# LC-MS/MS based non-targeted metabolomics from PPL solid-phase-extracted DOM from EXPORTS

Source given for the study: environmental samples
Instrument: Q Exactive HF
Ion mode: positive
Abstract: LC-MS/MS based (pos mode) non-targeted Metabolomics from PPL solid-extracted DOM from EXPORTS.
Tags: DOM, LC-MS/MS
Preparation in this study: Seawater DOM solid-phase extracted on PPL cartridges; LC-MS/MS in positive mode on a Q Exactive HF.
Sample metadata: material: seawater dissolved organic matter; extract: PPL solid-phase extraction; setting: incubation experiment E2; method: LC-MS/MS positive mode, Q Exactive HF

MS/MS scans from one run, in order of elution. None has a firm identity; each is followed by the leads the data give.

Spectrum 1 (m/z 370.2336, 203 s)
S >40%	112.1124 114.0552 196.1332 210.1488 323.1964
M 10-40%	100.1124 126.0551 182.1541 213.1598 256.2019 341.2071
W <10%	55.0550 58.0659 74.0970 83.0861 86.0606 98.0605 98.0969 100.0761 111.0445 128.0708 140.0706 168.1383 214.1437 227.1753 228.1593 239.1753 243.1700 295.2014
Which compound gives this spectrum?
Tentative composition C18H32N3O5+.
Fragment ions: 74.0970: C4H12N+; 83.0861: C6H11+; 86.0606: C4H8NO+; 98.0605: C5H8NO+; 100.1124: C6H14N+; 111.0445: C6H7O2+; 112.1124: C7H14N+; 114.0552: C5H8NO2+; 126.0551: C6H8NO2+; 128.0708: C6H10NO2+; 168.1383: C10H18NO+; 182.1541: C11H20NO+ (loss of C7H12N2O4); 196.1332: C11H18NO2+ (loss of C7H14N2O3); 210.1488: C12H20NO2+ (loss of C6H12N2O3); 213.1598: C11H21N2O2+ (loss of C7H11NO3); 214.1437: C11H20NO3+ (loss of C7H12N2O2); 228.1593: C12H22NO3+ (loss of C6H10N2O2); 239.1753: C13H23N2O2+ (loss of C5H9NO3); 256.2019: C13H26N3O2+ (loss of C5H6O3)

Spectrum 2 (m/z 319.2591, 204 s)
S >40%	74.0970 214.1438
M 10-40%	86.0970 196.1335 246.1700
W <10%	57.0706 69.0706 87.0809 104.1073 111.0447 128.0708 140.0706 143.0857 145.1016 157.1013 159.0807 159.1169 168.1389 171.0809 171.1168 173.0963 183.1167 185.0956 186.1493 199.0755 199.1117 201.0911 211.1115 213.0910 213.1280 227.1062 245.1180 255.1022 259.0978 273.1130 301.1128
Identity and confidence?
Tentative composition C16H35N2O4+.
Fragment ions: 57.0706: C4H9+; 74.0970: C4H12N+; 86.0970: C5H12N+; 104.1073: C5H14NO+; 111.0447: C6H7O2+; 157.1013: C12H13+ (loss of C4H22N2O4); 168.1389: C10H18NO+ (loss of C6H17NO3); 186.1493: C10H20NO2+ (loss of C6H15NO2); 246.1700: C12H24NO4+ (loss of C4H11N)

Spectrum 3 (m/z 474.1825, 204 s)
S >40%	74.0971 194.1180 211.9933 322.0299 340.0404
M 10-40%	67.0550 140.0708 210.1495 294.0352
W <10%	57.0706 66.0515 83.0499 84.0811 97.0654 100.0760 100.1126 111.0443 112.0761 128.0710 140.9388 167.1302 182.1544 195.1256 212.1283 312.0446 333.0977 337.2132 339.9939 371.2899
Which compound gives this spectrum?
Small ions: 140.0708 C7H10NO2+, 128.0710 C6H10NO2+, 112.0761 C6H10NO+, 111.0443 C6H7O2+, 84.0811 C5H10N+, 74.0971 C4H12N+. Formula: undetermined. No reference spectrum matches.

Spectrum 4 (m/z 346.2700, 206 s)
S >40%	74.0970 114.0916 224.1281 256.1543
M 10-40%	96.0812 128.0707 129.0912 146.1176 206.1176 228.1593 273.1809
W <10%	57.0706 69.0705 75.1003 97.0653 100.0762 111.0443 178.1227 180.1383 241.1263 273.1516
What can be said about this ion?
Tentative composition C17H36N3O4+. A better scan would help confirm this.
Fragment ions: 57.0706: C4H9+; 69.0705: C5H9+; 74.0970: C4H12N+; 96.0812: C6H10N+; 100.0762: C5H10NO+; 111.0443: C6H7O2+; 114.0916: C6H12NO+; 128.0707: C6H10NO2+; 129.0912: C7H13O2+; 146.1176: C7H16NO2+; 178.1227: C11H16NO+ (loss of C6H20N2O3); 180.1383: C11H18NO+ (loss of C6H18N2O3); 228.1593: C12H22NO3+ (loss of C5H14N2O); 273.1809: C13H25N2O4+ (loss of C4H11N)

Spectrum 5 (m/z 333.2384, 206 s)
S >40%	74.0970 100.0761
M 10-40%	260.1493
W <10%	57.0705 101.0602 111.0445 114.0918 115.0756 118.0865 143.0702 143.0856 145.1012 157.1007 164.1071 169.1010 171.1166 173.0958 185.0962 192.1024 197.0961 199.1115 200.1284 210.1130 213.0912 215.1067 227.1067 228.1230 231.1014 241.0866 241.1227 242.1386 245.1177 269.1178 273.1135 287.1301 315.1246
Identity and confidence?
Tentative composition C16H33N2O5+.
Fragment ions: 57.0705: C4H9+; 74.0970: C4H12N+; 100.0761: C5H10NO+; 111.0445: C6H7O2+; 114.0918: C6H12NO+; 115.0756: C6H11O2+; 260.1493: C12H22NO5+ (loss of C4H11N)

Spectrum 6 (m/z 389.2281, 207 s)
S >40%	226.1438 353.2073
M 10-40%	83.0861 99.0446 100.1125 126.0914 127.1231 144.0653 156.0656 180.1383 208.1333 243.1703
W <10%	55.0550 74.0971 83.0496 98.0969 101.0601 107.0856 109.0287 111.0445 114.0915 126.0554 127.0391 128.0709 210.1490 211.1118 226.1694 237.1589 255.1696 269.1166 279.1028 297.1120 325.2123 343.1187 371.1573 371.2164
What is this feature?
C18H33N2O7+; most likely C18H32N2O7 as [M+H]+. No structure assigned. A better scan would help confirm this.
Fragment ions: 55.0550: C4H7+; 74.0971: C4H12N+; 83.0496: C5H7O+; 83.0861: C6H11+; 98.0969: C6H12N+; 99.0446: C5H7O2+; 100.1125: C6H14N+; 101.0601: C5H9O2+; 109.0287: C6H5O2+; 111.0445: C6H7O2+; 114.0915: C6H12NO+; 126.0554: C6H8NO2+; 126.0914: C7H12NO+; 127.0391: C6H7O3+; 127.1231: C7H15N2+; 128.0709: C6H10NO2+; 144.0653: C6H10NO3+; 156.0656: C7H10NO3+; 180.1383: C11H18NO+; 208.1333: C12H18NO2+ (loss of C6H15NO5); 226.1438: C12H20NO3+ (loss of C6H13NO4); 243.1703: C12H23N2O3+ (loss of C6H10O4); 353.2073: C18H29N2O5+ (loss of 2 H2O)

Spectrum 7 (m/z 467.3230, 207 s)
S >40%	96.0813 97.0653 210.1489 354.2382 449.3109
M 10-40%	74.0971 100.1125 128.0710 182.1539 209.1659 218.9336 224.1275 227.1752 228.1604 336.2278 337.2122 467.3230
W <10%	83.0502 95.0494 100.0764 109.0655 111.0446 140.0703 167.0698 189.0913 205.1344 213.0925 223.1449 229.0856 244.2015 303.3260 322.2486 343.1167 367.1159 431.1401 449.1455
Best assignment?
C24H43N4O5+; most likely C24H42N4O5 as [M+H]+. No structure assigned. Likely class: Lactams.
Fragment ions: 74.0971: C4H12N+; 83.0502: C5H7O+; 95.0494: C6H7O+; 96.0813: C6H10N+; 97.0653: C6H9O+; 100.0764: C5H10NO+; 100.1125: C6H14N+; 109.0655: C7H9O+; 111.0446: C6H7O2+; 128.0710: C6H10NO2+; 140.0703: C7H10NO2+; 182.1539: C11H20NO+; 189.0913: C12H13O2+; 205.1344: C12H17N2O+; 209.1659: C12H21N2O+; 210.1489: C12H20NO2+; 213.0925: C14H13O2+; 223.1449: C12H19N2O2+; 224.1275: C10H16N4O2+•; 227.1752: C12H23N2O2+; 228.1604: C12H22NO3+; 467.3230: C24H43N4O5+ (precursor)

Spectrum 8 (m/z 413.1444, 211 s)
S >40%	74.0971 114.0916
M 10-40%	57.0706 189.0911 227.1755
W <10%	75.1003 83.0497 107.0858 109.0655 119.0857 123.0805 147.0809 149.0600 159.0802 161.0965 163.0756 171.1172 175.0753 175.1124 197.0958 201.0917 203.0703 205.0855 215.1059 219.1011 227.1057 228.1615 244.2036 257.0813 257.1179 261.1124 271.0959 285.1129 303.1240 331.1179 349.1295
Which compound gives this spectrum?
The ion is C19H25O10+. A better scan would help confirm this. Much of the strong signal is not assigned to this ion.

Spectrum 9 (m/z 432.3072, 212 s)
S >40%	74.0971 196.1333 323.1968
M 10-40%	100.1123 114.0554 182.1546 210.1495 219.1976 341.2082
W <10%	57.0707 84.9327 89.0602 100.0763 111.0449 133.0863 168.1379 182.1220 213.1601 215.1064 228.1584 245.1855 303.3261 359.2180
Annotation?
Tentative composition C21H42N3O6+.
Fragment ions: 57.0707: C4H9+; 74.0971: C4H12N+; 100.0763: C5H10NO+; 100.1123: C6H14N+; 111.0449: C6H7O2+; 114.0554: C5H8NO2+; 168.1379: C10H18NO+; 182.1546: C11H20NO+; 196.1333: C11H18NO2+; 210.1495: C12H20NO2+; 213.1601: C11H21N2O2+; 359.2180: C17H31N2O6+ (loss of C4H11N)

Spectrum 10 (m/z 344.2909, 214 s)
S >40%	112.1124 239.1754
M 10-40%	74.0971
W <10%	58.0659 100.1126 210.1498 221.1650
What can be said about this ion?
Tentative composition C18H38N3O3+. This ion alone may not settle the call.
Fragment ions: 58.0659: C3H8N+; 74.0971: C4H12N+; 100.1126: C6H14N+; 112.1124: C7H14N+

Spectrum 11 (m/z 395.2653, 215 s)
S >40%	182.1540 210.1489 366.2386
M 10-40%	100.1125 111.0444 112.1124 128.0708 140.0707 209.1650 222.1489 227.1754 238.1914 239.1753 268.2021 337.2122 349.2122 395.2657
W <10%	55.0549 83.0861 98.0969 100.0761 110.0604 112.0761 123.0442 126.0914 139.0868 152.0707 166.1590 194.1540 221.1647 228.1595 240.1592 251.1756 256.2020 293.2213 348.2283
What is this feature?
Tentative composition C20H35N4O4+.
Fragment ions: 83.0861: C6H11+; 98.0969: C6H12N+; 100.0761: C5H10NO+; 100.1125: C6H14N+; 111.0444: C6H7O2+; 112.0761: C6H10NO+; 112.1124: C7H14N+; 128.0708: C6H10NO2+; 139.0868: C7H11N2O+; 140.0707: C7H10NO2+; 152.0707: C8H10NO2+; 166.1590: C11H20N+; 182.1540: C11H20NO+; 194.1540: C12H20NO+; 209.1650: C12H21N2O+ (loss of C8H14N2O3); 210.1489: C12H20NO2+ (loss of C8H15N3O2); 221.1647: C13H21N2O+ (loss of C7H14N2O3); 222.1489: C13H20NO2+ (loss of C7H15N3O2); 227.1754: C12H23N2O2+ (loss of C8H12N2O2); 228.1595: C12H22NO3+ (loss of C8H13N3O); 238.1914: C13H24N3O+ (loss of C7H11NO3); 239.1753: C13H23N2O2+ (loss of C7H12N2O2); 251.1756: C14H23N2O2+ (loss of C6H12N2O2); 256.2020: C13H26N3O2+ (loss of C7H9NO2); 268.2021: C14H26N3O2+ (loss of C6H9NO2); 395.2657: C20H35N4O4+ (precursor)

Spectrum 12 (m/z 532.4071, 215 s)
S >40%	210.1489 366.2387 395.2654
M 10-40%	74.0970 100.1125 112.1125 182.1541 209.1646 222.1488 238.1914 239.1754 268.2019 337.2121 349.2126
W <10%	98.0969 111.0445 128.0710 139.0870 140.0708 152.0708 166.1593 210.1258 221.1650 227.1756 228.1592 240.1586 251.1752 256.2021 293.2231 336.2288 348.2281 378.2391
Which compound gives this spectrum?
Small ions: 140.0708 C7H10NO2+, 128.0710 C6H10NO2+, 112.1125 C7H14N+, 100.1125 C6H14N+, 74.0970 C4H12N+. Formula: undetermined. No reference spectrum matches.

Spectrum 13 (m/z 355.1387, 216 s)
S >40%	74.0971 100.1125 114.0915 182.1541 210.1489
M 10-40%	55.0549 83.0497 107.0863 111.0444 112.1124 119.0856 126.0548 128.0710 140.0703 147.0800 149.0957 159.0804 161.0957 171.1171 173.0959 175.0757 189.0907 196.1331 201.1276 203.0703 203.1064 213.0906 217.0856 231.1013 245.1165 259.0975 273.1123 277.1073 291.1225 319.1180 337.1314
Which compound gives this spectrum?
Tentative composition C17H23O8+. A better scan would help confirm this.

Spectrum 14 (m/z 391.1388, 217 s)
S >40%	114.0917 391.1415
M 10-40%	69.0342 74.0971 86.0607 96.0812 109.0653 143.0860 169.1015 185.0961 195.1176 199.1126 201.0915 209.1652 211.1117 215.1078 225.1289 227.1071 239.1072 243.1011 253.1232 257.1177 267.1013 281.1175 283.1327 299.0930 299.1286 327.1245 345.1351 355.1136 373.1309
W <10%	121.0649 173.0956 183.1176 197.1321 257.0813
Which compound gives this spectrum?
C20H23O8+; most likely C20H22O8 as [M+H]+. No structure assigned.
Fragment ions: 69.0342: C4H5O+; 109.0653: C7H9O+; 121.0649: C8H9O+; 143.0860: C11H11+; 169.1015: C13H13+; 183.1176: C14H15+; 185.0961: C13H13O+; 195.1176: C15H15+ (loss of C5H8O8); 199.1126: C14H15O+ (loss of C6H8O7); 201.0915: C13H13O2+ (loss of C7H10O6); 211.1117: C15H15O+ (loss of C5H8O7); 215.1078: C14H15O2+ (loss of C6H8O6); 225.1289: C16H17O+ (loss of C4H6O7); 227.1071: C15H15O2+ (loss of C5H8O6); 239.1072: C16H15O2+ (loss of C4H8O6); 253.1232: C17H17O2+ (loss of C3H6O6); 257.0813: C15H13O4+ (loss of C5H10O4); 257.1177: C16H17O3+ (loss of C4H6O5); 281.1175: C18H17O3+ (loss of C2H6O5); 299.0930: C17H15O5+ (loss of C3H8O3); 299.1286: C18H19O4+ (loss of C2H4O4); 327.1245: C19H19O5+ (loss of CH2O2 + H2O); 345.1351: C19H21O6+ (loss of CH2O2); 391.1415: C20H23O8+ (precursor)

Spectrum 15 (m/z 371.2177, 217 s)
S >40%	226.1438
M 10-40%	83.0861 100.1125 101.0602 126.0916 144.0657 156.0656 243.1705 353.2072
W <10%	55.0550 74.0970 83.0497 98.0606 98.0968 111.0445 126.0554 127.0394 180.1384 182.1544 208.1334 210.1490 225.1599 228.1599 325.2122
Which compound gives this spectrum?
C18H31N2O6+; most likely C18H30N2O6 as [M+H]+. No structure assigned.
Fragment ions: 55.0550: C4H7+; 83.0497: C5H7O+; 83.0861: C6H11+; 98.0968: C6H12N+; 100.1125: C6H14N+; 101.0602: C5H9O2+; 126.0554: C6H8NO2+; 126.0916: C7H12NO+; 144.0657: C6H10NO3+; 156.0656: C7H10NO3+; 180.1384: C11H18NO+ (loss of C7H13NO5); 208.1334: C12H18NO2+ (loss of C6H13NO4); 210.1490: C12H20NO2+ (loss of C6H11NO4); 226.1438: C12H20NO3+ (loss of C6H11NO3); 243.1705: C12H23N2O3+ (loss of C6H8O3)

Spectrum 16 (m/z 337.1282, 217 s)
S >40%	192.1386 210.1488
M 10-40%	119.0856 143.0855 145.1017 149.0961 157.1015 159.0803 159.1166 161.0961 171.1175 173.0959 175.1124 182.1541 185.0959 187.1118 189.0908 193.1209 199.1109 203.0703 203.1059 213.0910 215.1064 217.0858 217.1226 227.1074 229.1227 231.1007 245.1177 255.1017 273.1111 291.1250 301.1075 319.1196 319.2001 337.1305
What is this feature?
Precursor loses H2O to 319.1196, 2 H2O to 301.1075, C6H8O6 to 161.0961. Small ions: 171.1175 C13H15+, 157.1015 C12H13+, 145.1017 C11H13+, 119.0856 C9H11+. Formula: undetermined. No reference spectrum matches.
